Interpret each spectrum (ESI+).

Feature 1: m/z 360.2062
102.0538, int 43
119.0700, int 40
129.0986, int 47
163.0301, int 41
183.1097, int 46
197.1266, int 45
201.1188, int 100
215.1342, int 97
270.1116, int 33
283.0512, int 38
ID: Low-mass fragments fit 119.0700 C5H11O3+, 102.0538 C4H8NO2+. No formula scored well. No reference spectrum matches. Elutes at 2.6 min.

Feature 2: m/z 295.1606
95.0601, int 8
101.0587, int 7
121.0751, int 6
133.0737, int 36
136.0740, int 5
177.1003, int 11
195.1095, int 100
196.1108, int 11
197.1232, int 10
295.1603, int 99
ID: Tentative formulas, best first: C10H23N4O6+ (78% of fragment height). The first would be C10H22N4O6 as [M+H]+. Under C10H23N4O6+: assigned ions: 197.1232 C5H17N4O4+, 121.0751 C7H9N2+, 101.0587 C5H9O2+, 95.0601 C5H7N2+. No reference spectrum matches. Elutes at 2.6 min.

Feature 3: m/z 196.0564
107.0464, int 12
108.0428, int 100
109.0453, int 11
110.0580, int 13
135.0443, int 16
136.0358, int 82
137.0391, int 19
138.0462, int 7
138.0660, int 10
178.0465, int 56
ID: Precursor loses H2O to 178.0465, C2H4O2 to 136.0358. No formula scored well. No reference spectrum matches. Elutes at 2.6 min.

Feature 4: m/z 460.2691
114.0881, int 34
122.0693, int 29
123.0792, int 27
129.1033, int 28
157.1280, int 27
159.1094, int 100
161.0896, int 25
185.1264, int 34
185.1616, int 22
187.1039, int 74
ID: Low-mass fragments fit 129.1033 C6H13N2O+. No formula scored well. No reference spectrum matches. Elutes at 2.6 min.

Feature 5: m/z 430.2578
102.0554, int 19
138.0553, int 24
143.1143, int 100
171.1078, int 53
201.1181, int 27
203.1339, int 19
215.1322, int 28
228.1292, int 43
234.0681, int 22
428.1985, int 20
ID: Low-mass fragments fit 102.0554 C4H8NO2+. No formula scored well. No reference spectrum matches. Elutes at 2.7 min.

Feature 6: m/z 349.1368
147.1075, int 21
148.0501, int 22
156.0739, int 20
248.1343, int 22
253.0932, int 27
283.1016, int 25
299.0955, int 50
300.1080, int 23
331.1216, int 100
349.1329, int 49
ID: The ion is C17H21N2O6+. This scan alone may not settle the call. Elutes at 2.8 min.

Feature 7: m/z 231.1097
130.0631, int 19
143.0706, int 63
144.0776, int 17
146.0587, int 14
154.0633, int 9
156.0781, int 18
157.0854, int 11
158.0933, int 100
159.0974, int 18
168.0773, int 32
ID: Precursor loses C2H5NO2 to 156.0781. Tentative formulas, best first: C8H15N4O4+ (77% of fragment height). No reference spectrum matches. Elutes at 2.9 min.

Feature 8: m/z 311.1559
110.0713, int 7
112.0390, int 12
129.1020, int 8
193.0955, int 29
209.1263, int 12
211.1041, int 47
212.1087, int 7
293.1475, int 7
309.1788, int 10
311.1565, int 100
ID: Low-mass fragments fit 112.0390 C5H6NO2+. No formula scored well. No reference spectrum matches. Elutes at 2.9 min.

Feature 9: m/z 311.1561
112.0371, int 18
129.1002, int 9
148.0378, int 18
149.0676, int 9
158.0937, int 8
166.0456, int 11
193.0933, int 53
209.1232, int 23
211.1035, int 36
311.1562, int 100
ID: No formula scored well. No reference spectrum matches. Elutes at 2.9 min.

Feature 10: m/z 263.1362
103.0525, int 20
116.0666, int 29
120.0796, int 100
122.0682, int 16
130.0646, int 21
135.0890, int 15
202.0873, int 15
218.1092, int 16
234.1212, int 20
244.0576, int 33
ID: No formula scored well. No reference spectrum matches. Elutes at 2.9 min.

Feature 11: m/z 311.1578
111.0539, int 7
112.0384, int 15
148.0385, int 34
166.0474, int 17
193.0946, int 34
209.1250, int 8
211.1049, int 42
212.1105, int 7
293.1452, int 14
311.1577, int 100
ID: Best ion formula, uncertain: C15H23N2O5+. Elutes at 3.0 min.
Peaks: 111.0539 C5H7N2O+; 112.0384 C5H6NO2+; 148.0385 C8H6NO2+; 311.1577 C15H23N2O5+ (precursor)

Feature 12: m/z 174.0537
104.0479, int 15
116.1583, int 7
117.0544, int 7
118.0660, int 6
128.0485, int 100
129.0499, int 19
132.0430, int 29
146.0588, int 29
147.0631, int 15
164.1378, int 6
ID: C10H8NO2+; most likely C10H7NO2 as [M+H]+. No structure assigned. This scan alone may not settle the call. Elutes at 3.0 min.
Peaks: 104.0479 C7H6N+; 118.0660 C8H8N+; 128.0485 C9H6N+; 132.0430 C8H6NO+; 146.0588 C9H8NO+
Chance of each structure: 1-Nitroso-2-naphthol, O=Nc1c(O)ccc2ccccc12 as [M+H]+ 0.06; (2-oxo-2,3-dihydro-1H-indol-3-yl)acetic acid, O=C(O)CC1C(O)=Nc2ccccc21 as [M+H-H2O]+ 0.06; 2-quinolinecarboxylic acid, O=C(O)c1ccc2ccccc2n1 as [M+H]+ 0.03; something else 0.85

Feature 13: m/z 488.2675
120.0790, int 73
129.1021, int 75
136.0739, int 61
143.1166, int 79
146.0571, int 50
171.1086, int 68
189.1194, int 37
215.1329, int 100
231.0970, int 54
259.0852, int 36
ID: C21H38N5O8+; most likely C21H37N5O8 as [M+H]+. No structure assigned. This scan alone may not settle the call. Elutes at 3.0 min.
Peaks: 129.1021 C6H13N2O+; 143.1166 C7H15N2O+; 231.0970 C9H15N2O5+; 259.0852 C17H11N2O+

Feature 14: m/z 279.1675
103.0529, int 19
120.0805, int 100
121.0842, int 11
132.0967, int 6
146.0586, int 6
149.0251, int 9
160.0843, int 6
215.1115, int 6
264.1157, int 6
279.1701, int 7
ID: [M+H]+ of C15H22N2O3; a weak lead is 2-[[(2S)-2-amino-3-phenylpropanoyl]amino]hexanoic acid, CCCCC(NC(=O)C(N)Cc1ccccc1)C(=O)O or something close to it. Likely class: Carboxylic acids and derivatives. This scan alone may not settle the call. Elutes at 3.0 min.
Peaks: 103.0529 C8H7+; 120.0805 C8H10N+; 146.0586 C9H8NO+; 279.1701 C15H23N2O3+ (precursor)

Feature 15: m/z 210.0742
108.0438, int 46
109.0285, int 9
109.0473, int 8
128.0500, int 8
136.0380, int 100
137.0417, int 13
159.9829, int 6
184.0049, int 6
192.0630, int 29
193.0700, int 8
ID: C10H12NO4+; most likely C10H11NO4 as [M+H]+. No structure assigned. This scan alone may not settle the call. Elutes at 3.1 min.
Peaks: 108.0438 C6H6NO+; 109.0285 C6H5O2+; 128.0500 C9H6N+; 136.0380 C7H6NO2+

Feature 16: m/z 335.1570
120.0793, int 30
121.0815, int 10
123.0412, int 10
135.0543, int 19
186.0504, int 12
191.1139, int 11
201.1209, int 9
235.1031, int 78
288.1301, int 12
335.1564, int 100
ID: Best ion formula, uncertain: C17H23N2O5+. This scan alone may not settle the call. Elutes at 3.1 min.

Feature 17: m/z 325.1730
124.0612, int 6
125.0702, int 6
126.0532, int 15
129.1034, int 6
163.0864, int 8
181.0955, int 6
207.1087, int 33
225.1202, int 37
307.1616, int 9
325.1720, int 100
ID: Best ion formula, uncertain: C16H25N2O5+. This scan alone may not settle the call. Elutes at 3.2 min.

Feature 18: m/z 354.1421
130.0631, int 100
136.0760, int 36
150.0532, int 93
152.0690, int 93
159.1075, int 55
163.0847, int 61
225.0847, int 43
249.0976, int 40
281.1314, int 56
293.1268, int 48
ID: C19H20N3O4+; most likely C19H19N3O4 as [M+H]+. No structure assigned. Elutes at 3.2 min.
Peaks: 136.0760 C8H10NO+; 152.0690 C8H10NO2+; 225.0847 C10H13N2O4+; 293.1268 C18H17N2O2+
Chance of each structure for C19H19N3O4 [M+H]+: Cc1ncc(CO)c(C2NC(C(=O)O)Cc3c2[nH]c2ccccc32)c1O 0.46; Cc1ncc(CO)c(C=NC(Cc2c[nH]c3ccccc23)C(=O)O)c1O 0.09; O=C(O)C1=CC(=CC=NC(Cc2c[nH]c3ccccc23)C(=O)O)CCN1 0.03; something else 0.42

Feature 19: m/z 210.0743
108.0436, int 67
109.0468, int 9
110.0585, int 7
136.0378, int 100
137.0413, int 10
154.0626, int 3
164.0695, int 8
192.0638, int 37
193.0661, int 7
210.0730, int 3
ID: Likely 2-hydroxy-5-(propanoylamino)benzoic acid, CCC(=O)Nc1ccc(O)c(C(=O)O)c1 (C10H11NO4, [M+H]+). Likely class: Benzene and substituted derivatives. Elutes at 3.3 min.
Peaks: 108.0436 C6H6NO+; 110.0585 C6H8NO+; 136.0378 C7H6NO2+; 164.0695 C9H10NO2+; 192.0638 C10H10NO3+
Chance of each structure for C10H11NO4 [M+H]+: 2-hydroxy-5-(propanoylamino)benzoic acid, CCC(=O)Nc1ccc(O)c(C(=O)O)c1 0.79; something else 0.21

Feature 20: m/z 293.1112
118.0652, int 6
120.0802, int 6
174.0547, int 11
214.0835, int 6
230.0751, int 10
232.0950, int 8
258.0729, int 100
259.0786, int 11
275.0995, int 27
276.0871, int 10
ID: Best ion formula, uncertain: C14H17N2O5+. This scan alone may not settle the call. Elutes at 3.3 min.

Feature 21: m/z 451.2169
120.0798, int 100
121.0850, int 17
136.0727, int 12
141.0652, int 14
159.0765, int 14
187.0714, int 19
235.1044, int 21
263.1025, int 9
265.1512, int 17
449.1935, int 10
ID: No formula scored well. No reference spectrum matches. Elutes at 3.3 min.

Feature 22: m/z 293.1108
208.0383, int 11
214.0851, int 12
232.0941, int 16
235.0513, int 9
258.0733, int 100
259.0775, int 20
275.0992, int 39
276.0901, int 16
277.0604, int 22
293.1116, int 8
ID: Best ion formula, uncertain: C14H17N2O5+. This scan alone may not settle the call. Elutes at 3.3 min.
Peaks: 214.0851 C13H12NO2+; 258.0733 C14H12NO4+; 293.1116 C14H17N2O5+ (precursor)

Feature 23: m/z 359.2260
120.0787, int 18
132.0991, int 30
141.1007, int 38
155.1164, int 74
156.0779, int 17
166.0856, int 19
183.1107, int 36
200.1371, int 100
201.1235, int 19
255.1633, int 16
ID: C16H31N4O5+; most likely C16H30N4O5 as [M+H]+. No structure assigned. This scan alone may not settle the call. Elutes at 3.4 min.
Peaks: 141.1007 C7H13N2O+; 155.1164 C8H15N2O+; 166.0856 C9H12NO2+; 200.1371 C9H18N3O2+; 201.1235 C9H17N2O3+

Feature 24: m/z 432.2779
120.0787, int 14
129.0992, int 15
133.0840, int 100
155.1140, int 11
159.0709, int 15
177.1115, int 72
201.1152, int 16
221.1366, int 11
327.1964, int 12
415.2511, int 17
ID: Best ion formula, uncertain: C18H42NO10+. This scan alone may not settle the call. Some main peaks are unassigned, so the spectrum may be mixed. Elutes at 3.4 min.

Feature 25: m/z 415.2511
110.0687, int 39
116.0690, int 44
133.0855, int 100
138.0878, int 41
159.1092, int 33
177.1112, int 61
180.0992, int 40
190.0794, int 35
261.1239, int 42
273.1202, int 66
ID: Low-mass fragments fit 116.0690 C5H10NO2+. No formula scored well. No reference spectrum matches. Elutes at 3.4 min.

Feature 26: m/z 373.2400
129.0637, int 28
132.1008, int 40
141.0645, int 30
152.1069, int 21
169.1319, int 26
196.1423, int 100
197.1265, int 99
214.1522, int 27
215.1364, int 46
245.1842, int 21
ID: [M+H]+ of C17H32N4O5; a weak lead is Gln-Ile-Leu, CCC(C)C(NC(=O)C(N)CCC(N)=O)C(=O)NC(CC(C)C)C(=O)O or something close to it. Elutes at 3.4 min.
Peaks: 132.1008 C6H14NO2+; 141.0645 C6H9N2O2+; 152.1069 C9H14NO+; 169.1319 C9H17N2O+; 196.1423 C10H18N3O+; 197.1265 C10H17N2O2+; 245.1842 C12H25N2O3+

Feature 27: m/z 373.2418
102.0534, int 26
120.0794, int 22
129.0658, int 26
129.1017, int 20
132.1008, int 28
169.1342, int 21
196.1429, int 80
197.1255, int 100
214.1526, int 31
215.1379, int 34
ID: C17H33N4O5+; most likely C17H32N4O5 as [M+H]+. No structure assigned. Elutes at 3.4 min.
Peaks: 120.0794 C8H10N+; 129.0658 C5H9N2O2+; 129.1017 C6H13N2O+; 132.1008 C6H14NO2+; 169.1342 C9H17N2O+; 196.1429 C10H18N3O+; 197.1255 C5H17N4O4+; 215.1379 C10H19N2O3+

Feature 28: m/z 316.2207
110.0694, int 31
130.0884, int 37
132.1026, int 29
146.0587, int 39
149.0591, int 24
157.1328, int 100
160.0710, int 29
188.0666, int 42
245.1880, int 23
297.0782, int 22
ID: Best ion formula, uncertain: C15H30N3O4+. This scan alone may not settle the call. Some main peaks are unassigned, so the spectrum may be mixed. Elutes at 3.5 min.

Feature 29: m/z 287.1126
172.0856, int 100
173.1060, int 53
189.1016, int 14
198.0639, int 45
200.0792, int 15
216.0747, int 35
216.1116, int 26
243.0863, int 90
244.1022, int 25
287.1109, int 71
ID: Likely 10-(2-hydroxyethyl)-7,8-dimethylbenzo[g]pteridine-2,4-dione, Cc1cc2nc3c(=O)[nH]c(=O)nc-3n(CCO)c2cc1C (C14H14N4O3, [M+H]+). Likely class: Pteridines and derivatives. Elutes at 3.5 min.
Peaks: 172.0856 C10H10N3+; 173.1060 C11H13N2+; 189.1016 C11H13N2O+; 216.0747 C11H10N3O2+; 216.1116 C12H14N3O+; 243.0863 C12H11N4O2+; 287.1109 C14H15N4O3+ (precursor)
Chance of each structure for C14H14N4O3 [M+H]+: 10-(2-hydroxyethyl)-7,8-dimethylbenzo[g]pteridine-2,4-dione, Cc1cc2nc3c(=O)[nH]c(=O)nc-3n(CCO)c2cc1C 0.77; something else 0.23

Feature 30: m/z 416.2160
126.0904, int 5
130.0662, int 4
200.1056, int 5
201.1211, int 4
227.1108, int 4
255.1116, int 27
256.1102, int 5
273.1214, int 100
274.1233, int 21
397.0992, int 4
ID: Best ion formula, uncertain: C22H30N3O5+. Elutes at 3.6 min.
Peaks: 126.0904 C7H12NO+; 130.0662 C9H8N+; 200.1056 C13H14NO+; 255.1116 C15H15N2O2+; 256.1102 C19H14N+; 273.1214 C15H17N2O3+

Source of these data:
Organisms in the study include: Homo sapiens, Rattus norvegicus
Acquired on: maXis
Preparation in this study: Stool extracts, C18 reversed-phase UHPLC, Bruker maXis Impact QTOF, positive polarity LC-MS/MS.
Material: stool
Method: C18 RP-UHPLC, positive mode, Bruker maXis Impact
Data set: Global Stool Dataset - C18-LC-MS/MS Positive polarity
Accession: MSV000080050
